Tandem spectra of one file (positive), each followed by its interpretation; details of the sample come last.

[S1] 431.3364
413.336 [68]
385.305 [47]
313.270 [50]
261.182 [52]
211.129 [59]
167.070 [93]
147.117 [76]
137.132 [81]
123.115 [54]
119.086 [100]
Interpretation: Small ions: 147.117 C11H15+, 137.132 C10H17+, 119.086 C9H11+.

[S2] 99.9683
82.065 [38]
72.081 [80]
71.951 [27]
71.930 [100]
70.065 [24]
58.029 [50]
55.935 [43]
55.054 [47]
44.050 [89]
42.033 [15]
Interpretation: Not annotated.

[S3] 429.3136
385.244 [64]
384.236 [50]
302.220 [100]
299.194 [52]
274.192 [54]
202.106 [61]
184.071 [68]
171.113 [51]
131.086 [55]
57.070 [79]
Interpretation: Small ions: 131.086 C10H11+, 57.070 C4H9+.

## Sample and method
Organism or sample type: Homo sapiens
MS platform: 6545 Q-TOF LC/MS
Data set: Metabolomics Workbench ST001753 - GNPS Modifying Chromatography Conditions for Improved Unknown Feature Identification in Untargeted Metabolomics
